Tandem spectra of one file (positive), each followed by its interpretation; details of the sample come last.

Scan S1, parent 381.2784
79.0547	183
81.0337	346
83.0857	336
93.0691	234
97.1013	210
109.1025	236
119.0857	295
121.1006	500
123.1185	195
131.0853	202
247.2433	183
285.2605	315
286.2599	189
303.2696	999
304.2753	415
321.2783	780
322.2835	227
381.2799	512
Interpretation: Tentative formulas, best first: C26H37O2+ 0.75. If C26H37O2+: fragment formulas: 131.0853 C10H11+, 121.1006 C9H13+, 119.0857 C9H11+, 97.1013 C7H13+, 93.0691 C7H9+, 83.0857 C6H11+, 81.0337 C5H5O+, 79.0547 C6H7+. RT 7.3 min.

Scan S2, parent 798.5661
113.1336	66
184.0729	999	C5H15NO4P+
337.1075	67	C20H17O5+
401.2889	255	C22H41O6+
402.2875	66
431.1183	81
445.3205	119
446.3219	121
483.3759	85
780.5482	280	C44H79NO8P+ (loss of H2O)
781.5598	153	C44H80NO8P+•
782.5595	72
794.5445	83
795.0446	116
795.5085	149
795.5491	128
796.0484	78
796.6186	72
Interpretation: Probably PC 36:4;O, C44H80NO9P, as [M+H]+. RT 7.9 min.

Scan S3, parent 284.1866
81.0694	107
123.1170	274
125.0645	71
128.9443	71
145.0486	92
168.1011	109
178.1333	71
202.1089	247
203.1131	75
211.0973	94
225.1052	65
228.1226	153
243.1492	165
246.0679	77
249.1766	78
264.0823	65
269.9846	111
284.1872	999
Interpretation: By mass alone: 123.1170 C9H15+, 81.0694 C6H9+. RT 2.5 min.

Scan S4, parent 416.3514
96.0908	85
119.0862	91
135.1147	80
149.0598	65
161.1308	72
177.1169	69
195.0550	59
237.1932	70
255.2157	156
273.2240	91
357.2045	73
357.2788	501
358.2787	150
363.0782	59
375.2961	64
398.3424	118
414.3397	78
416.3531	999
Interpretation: [M+H]+ of C27H45NO2; best candidate, uncertain: Tomatidine, CC1CCC2(NC1)OC1CC3C4CCC5CC(O)CCC5(C)C4CCC3(C)C1C2C. RT 4.9 min.

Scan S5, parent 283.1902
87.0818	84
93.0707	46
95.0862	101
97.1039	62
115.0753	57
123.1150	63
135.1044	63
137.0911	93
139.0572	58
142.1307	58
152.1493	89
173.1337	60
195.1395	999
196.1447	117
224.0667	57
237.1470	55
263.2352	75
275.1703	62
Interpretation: By mass alone: 115.0753 C6H11O2+, 95.0862 C7H11+. RT 5.5 min.

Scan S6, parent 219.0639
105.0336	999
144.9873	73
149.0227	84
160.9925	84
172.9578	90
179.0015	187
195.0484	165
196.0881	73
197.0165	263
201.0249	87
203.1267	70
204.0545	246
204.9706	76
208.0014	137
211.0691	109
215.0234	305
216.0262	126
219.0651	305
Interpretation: Best ion formula, uncertain: C10H12NaO4+. Another ion of the same compound would help confirm this. Much of the strong signal is not assigned to this ion. RT 1.9 min.

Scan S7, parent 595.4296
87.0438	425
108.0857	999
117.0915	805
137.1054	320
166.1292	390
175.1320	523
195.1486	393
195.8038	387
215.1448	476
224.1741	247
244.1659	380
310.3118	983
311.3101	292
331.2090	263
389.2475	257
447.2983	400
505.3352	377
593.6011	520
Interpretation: By mass alone: 117.0915 C6H13O2+, 87.0438 C4H7O2+. RT 9.4 min.

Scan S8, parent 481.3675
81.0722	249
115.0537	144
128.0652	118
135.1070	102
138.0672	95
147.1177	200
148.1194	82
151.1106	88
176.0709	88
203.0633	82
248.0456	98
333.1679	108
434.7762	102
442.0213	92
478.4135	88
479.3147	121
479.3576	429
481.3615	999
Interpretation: By mass alone: 115.0537 C9H7+. RT 7.4 min.

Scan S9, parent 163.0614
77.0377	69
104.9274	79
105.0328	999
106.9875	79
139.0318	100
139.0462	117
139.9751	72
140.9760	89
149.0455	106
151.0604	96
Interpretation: Ion C7H7N4O+, likely [M+H]+ of C7H6N4O; structure open. RT 1.4 min.

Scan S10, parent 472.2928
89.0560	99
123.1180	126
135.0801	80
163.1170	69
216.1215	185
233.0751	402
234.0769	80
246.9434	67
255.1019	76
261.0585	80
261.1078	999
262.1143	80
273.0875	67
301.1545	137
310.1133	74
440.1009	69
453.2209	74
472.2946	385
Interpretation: Unassigned. RT 3.9 min.

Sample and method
Sample origin: Homo sapiens
MS platform: maXis
This injection: material: feces
Dataset: Danone fermentation study
MassIVE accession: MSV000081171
